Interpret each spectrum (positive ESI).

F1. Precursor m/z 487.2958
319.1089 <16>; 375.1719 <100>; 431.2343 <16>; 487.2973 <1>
[M+H]+ of C29H43O4P; best candidate, uncertain: CC(C)(C)c1cc2c(c(C(C)(C)C)c1)OP(=O)(O)Oc1c(cc(C(C)(C)C)cc1C(C)(C)C)C2. Confidence 0.53. Retention time: 353 s.
Ranked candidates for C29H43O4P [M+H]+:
- CC(C)(C)c1cc2c(c(C(C)(C)C)c1)OP(=O)(O)Oc1c(cc(C(C)(C)C)cc1C(C)(C)C)C2 (0.53)
- CC(C)(C)c1ccc2c(C(C)(C)C)c1Cc1c(C(C)(C)C)ccc(c1C(C)(C)C)OP(=O)(O)O2 (0.04)
- COP1(=O)Oc2c(cc(C(C)(C)C)cc2C(C)(C)C)-c2cc(C(C)(C)C)cc(C(C)(C)C)c2O1 (0.04)
- CC(C)(C)c1cc2c(c(C(C)(C)C)c1)Cc1c(cc(C(C)(C)C)cc1C(C)(C)C)OP(=O)(O)O2 (0.04)
- not listed (0.35)
Annotated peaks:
- 487.2973 C29H44O4P+ (precursor)
- 431.2343 C25H36O4P+ (C4H8 lost)
- 375.1719 C21H28O4P+
- 319.1089 C17H20O4P+

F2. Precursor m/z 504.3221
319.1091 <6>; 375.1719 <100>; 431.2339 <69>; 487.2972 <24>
Ion formula probably C29H47NO4P+. Confidence 0.59. Retention time: 360 s.
Ranked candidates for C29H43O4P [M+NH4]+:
- CC(C)(C)c1cc2c(c(C(C)(C)C)c1)OP(=O)(O)Oc1c(cc(C(C)(C)C)cc1C(C)(C)C)C2 (0.47)
- not listed (0.53)
Annotated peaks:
- 487.2972 C29H44O4P+ (NH3 lost)
- 431.2339 C25H36O4P+ (C4H11N lost)
- 375.1719 C21H28O4P+
- 319.1091 C17H20O4P+

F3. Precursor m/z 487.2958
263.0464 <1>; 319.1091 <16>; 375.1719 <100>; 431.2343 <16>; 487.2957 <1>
[M+H]+ of C29H43O4P; best candidate, uncertain: CC(C)(C)c1cc2c(c(C(C)(C)C)c1)OP(=O)(O)Oc1c(cc(C(C)(C)C)cc1C(C)(C)C)C2. Likely class: Organic phosphoric acids and derivatives. Confidence 0.54. Retention time: 362 s.
Ranked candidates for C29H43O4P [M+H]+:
- CC(C)(C)c1cc2c(c(C(C)(C)C)c1)OP(=O)(O)Oc1c(cc(C(C)(C)C)cc1C(C)(C)C)C2 (0.54)
- CC(C)(C)c1ccc2c(C(C)(C)C)c1Cc1c(C(C)(C)C)ccc(c1C(C)(C)C)OP(=O)(O)O2 (0.04)
- COP1(=O)Oc2c(cc(C(C)(C)C)cc2C(C)(C)C)-c2cc(C(C)(C)C)cc(C(C)(C)C)c2O1 (0.04)
- CC(C)(C)c1cc2c(c(C(C)(C)C)c1)Cc1c(cc(C(C)(C)C)cc1C(C)(C)C)OP(=O)(O)O2 (0.04)
- not listed (0.34)
Annotated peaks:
- 487.2957 C29H44O4P+ (precursor)
- 431.2343 C25H36O4P+ (C4H8 lost)
- 375.1719 C21H28O4P+
- 319.1091 C17H20O4P+

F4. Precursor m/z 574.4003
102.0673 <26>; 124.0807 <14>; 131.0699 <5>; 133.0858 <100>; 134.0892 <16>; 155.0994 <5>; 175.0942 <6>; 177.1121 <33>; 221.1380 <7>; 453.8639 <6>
Fragments with one fitting formula: 133.0858 C6H13O3+, 131.0699 C6H11O3+. Possible markers: 133.0858 (polyethylene glycol unit). Retention time: 366 s.

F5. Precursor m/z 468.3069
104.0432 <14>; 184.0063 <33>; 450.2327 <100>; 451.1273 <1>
The ion is C22H47NO7P+. A better scan would help confirm this. Some main peaks are unassigned, so the spectrum may be mixed. Retention time: 370 s.

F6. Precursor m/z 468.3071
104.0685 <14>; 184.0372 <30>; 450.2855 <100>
The ion is C22H47NO7P+. A better scan would help confirm this. Some main peaks are unassigned, so the spectrum may be mixed. Retention time: 378 s.

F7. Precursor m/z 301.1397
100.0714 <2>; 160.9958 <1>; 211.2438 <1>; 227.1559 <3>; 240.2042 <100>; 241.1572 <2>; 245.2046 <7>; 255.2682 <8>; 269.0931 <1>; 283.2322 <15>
The ion is C16H22NaO4+. This ion alone may not settle the call. Retention time: 407 s.

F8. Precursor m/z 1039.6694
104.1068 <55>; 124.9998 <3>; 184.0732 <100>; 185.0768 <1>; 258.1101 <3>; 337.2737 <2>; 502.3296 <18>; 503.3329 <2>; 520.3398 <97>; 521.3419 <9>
Ion formula probably C52H101N2O14P2+. Confidence 0.84. Retention time: 410 s.
Annotated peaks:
- 184.0732 C5H15NO4P+
- 104.1068 C5H14NO+

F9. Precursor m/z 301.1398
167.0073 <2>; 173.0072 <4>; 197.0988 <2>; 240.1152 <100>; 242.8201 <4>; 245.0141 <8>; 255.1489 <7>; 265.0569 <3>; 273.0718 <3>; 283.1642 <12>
The ion is C16H22NaO4+. This ion alone may not settle the call. Retention time: 425 s.

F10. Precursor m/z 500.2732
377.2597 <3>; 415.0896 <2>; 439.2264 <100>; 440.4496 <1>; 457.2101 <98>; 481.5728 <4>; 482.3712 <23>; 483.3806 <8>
The ion is C23H44NNaO7P+. A better scan would help confirm this. Some main peaks are unassigned, so the spectrum may be mixed. Retention time: 429 s.

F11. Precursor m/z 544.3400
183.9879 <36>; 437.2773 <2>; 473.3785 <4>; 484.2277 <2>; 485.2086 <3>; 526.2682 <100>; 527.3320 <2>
The ion is C28H51NO7P+. A better scan would help confirm this. Some main peaks are unassigned, so the spectrum may be mixed. Retention time: 430 s.

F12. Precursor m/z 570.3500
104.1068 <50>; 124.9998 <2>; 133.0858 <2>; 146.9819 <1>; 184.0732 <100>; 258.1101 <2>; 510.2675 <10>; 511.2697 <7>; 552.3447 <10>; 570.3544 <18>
Fragments with one fitting formula: 104.1068 C5H14NO+. Possible markers: 104.1068 (choline). Ranked ion formulas (unconfirmed): C28H54NNaO7P+ (68% of fragment height). Retention time: 437 s.

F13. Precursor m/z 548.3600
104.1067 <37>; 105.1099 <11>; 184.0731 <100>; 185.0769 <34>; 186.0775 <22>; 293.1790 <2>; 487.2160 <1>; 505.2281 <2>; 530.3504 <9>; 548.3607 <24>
A weak lead: LPC 20:3, C28H52NO7P, [M+H]+. What was isolated is the M+2 isotope of that ion. Confidence 0.63. Retention time: 438 s.

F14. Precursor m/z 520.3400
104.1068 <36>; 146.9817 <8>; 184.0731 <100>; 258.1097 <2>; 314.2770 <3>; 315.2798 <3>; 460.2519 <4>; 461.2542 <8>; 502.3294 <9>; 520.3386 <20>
Likely formula C26H50NO7P ([M+H]+, ion C26H51NO7P+). Likely class: Glycerophospholipids. Confidence 0.95. Retention time: 441 s.
Annotated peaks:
- 520.3386 C26H51NO7P+ (precursor)
- 502.3294 C26H49NO6P+ (H2O lost)
- 184.0731 C5H15NO4P+
- 104.1068 C5H14NO+

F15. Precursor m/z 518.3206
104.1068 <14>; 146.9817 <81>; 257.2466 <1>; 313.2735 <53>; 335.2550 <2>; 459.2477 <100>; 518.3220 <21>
A weak lead: LPC 16:0, C24H50NO7P, [M+Na]+. Confidence 0.64. Retention time: 443 s.
Annotated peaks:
- 518.3220 C24H50NNaO7P+ (precursor)
- 459.2477 C21H41NaO7P+ (C3H9N lost)
- 313.2735 C19H37O3+
- 146.9817 C2H5NaO4P+
- 104.1068 C5H14NO+

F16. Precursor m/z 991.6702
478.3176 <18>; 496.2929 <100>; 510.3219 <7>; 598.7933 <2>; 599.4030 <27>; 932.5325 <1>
The ion is C48H101N2O14P2+. A better scan would help confirm this. Confidence 0.96. Retention time: 450 s.
Annotated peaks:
- 599.4030 C28H60N2O9P+
- 510.3219 C31H44NO5+

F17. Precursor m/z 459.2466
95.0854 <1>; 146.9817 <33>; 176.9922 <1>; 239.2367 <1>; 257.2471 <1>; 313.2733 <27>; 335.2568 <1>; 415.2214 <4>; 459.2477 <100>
[M+Na]+ of C21H41O7P; a weak lead is C=COP(=O)(O)OCC(O)COC(=O)CCCCCCCCCCCCCCC or something close to it. Confidence 0.51. Retention time: 454 s.
Ranked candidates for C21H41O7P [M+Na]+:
- C=COP(=O)(O)OCC(O)COC(=O)CCCCCCCCCCCCCCC (0.25)
- CCCCCCCCCCCCCCCC(=O)OCC(O)COP1(=O)OCCO1 (in silico) (0.10)
- not listed (0.65)
Annotated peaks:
- 459.2477 C21H41NaO7P+ (precursor)
- 415.2214 C19H37NaO6P+ (C2H4O lost)
- 313.2733 C19H37O3+
- 146.9817 C2H5NaO4P+

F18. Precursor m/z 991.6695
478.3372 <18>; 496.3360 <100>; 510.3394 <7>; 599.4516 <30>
A weak lead: LPC 16:0, C24H50NO7P, [2M+H]+. This ion alone may not settle the call. Confidence 0.65. Retention time: 459 s.
Annotated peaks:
- 599.4516 C34H63O8+

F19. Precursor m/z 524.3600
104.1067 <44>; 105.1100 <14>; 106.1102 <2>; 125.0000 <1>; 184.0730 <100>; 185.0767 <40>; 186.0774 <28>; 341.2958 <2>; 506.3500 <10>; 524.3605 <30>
The ion is C26H53NO7P+. Likely class: Glycerophospholipids. What was isolated is the M+2 isotope of that ion. Confidence 0.93. Retention time: 466 s.

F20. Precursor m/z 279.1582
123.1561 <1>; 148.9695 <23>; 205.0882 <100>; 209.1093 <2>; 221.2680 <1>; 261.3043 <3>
Ion formula probably C16H23O4+. Some main peaks are unassigned, so the spectrum may be mixed. Retention time: 467 s.

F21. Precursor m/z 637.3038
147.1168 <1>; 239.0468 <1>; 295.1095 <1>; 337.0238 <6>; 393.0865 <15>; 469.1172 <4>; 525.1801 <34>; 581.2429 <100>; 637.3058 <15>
Ion formula probably C33H51O8P2+. This ion alone may not settle the call. Confidence 0.70. Retention time: 471 s.
Annotated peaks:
- 637.3058 C33H51O8P2+ (precursor)
- 581.2429 C29H43O8P2+ (C4H8 lost)
- 525.1801 C25H35O8P2+
- 393.0865 C15H23O8P2+
- 337.0238 C11H15O8P2+

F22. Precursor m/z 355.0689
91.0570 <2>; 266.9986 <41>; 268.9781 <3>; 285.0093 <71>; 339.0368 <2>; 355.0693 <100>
Reads as siloxane background ion. Confidence 0.95. Retention time: 478 s.

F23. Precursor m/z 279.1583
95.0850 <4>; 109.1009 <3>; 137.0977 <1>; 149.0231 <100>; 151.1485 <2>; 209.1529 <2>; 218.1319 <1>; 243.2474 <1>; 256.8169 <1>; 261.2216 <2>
[M+H]+ of C16H22O4; a weak lead is Dibutyl phthalate, CCCCOC(=O)c1ccccc1C(=O)OCCCC or something close to it. Confidence 0.52. Retention time: 478 s.
Ranked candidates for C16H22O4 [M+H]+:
- Dibutyl phthalate, CCCCOC(=O)c1ccccc1C(=O)OCCCC (0.52)
- Diisobutyl phthalate, CC(C)COC(=O)c1ccccc1C(=O)OCC(C)C (0.07)
- MEHP, CCCCC(CC)COC(=O)c1ccccc1C(=O)O (0.05)
- not listed (0.36)
Annotated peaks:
- 149.0231 C8H5O3+

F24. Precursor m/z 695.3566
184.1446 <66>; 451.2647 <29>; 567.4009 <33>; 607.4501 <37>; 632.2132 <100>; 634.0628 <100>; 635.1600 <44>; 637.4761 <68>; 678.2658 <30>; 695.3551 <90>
Ion formula probably C35H57N2O8P2+. This ion alone may not settle the call. Some main peaks are unassigned, so the spectrum may be mixed. Retention time: 480 s.

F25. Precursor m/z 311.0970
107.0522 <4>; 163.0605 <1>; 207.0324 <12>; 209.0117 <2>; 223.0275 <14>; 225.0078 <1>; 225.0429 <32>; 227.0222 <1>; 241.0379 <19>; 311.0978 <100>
Reads as siloxane background ion. Confidence 0.95. Retention time: 491 s.

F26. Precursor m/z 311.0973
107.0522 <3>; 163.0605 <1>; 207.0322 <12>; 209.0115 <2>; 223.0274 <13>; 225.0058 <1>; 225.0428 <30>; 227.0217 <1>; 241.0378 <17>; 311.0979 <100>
Reads as siloxane background ion. Confidence 0.95. Retention time: 499 s.

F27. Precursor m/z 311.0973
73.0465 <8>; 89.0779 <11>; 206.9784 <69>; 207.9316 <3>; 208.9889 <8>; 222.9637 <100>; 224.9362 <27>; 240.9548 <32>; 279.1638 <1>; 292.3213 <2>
Reads as siloxane background ion. A better scan would help confirm this. Confidence 0.93. Retention time: 499 s.

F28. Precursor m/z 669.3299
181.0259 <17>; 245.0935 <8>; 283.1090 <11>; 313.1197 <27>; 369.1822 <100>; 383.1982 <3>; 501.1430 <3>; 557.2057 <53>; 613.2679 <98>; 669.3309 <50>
Precursor loses C4H8 to 613.2679. Ranked ion formulas (unconfirmed): C34H55O9P2+ (100% of fragment height). Retention time: 504 s.

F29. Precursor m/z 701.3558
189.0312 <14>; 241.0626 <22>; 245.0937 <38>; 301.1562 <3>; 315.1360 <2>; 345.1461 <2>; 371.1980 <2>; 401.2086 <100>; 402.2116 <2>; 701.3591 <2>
Ion formula probably C35H59O10P2+. Confidence 0.75. Retention time: 506 s.
Annotated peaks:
- 701.3591 C35H59O10P2+ (precursor)
- 401.2086 C20H34O6P+
- 245.0937 C11H18O4P+
- 241.0626 C11H14O4P+
- 189.0312 C7H10O4P+

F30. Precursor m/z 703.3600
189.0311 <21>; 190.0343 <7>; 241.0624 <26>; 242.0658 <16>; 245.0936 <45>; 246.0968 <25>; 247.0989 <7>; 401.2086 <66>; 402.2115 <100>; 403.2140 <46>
Ion formula probably C35H59O10P2+. What was isolated is the M+2 isotope of that ion. Retention time: 510 s.

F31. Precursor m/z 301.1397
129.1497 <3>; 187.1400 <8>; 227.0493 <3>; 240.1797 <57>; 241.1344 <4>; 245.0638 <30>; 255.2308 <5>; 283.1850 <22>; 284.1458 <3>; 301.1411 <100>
The ion is C16H22NaO4+. This ion alone may not settle the call. Retention time: 519 s.

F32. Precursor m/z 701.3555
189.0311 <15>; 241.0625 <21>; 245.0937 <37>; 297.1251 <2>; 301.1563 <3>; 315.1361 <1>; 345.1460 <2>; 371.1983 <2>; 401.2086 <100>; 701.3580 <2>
Ion formula probably C35H59O10P2+. Confidence 0.75. Retention time: 523 s.
Annotated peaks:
- 701.3580 C35H59O10P2+ (precursor)
- 401.2086 C20H34O6P+
- 245.0937 C11H18O4P+
- 241.0625 C11H14O4P+
- 189.0311 C7H10O4P+

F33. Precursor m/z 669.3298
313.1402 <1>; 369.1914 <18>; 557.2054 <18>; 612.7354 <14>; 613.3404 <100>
Ranked ion formulas (unconfirmed): C30H53O16+ (79% of fragment height). The first would be C30H52O16 as [M+H]+. If C30H53O16+: main product ions: 613.3404 C28H53O14+, 557.2054 C22H37O16+, 369.1914 C19H29O7+. Retention time: 526 s.

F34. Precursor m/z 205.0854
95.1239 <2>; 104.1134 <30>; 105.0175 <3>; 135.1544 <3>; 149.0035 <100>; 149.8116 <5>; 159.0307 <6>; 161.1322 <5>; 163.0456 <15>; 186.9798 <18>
Ion formula probably C12H13O3+. A better scan would help confirm this. Some main peaks are unassigned, so the spectrum may be mixed. Retention time: 528 s.

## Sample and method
Source: Homo sapiens
Mass spectrometer: LTQ Velos ETD
Material: blood plasma
Clinical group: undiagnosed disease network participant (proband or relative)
Method: LC-MS/MS lipidomics, positive mode
Dataset: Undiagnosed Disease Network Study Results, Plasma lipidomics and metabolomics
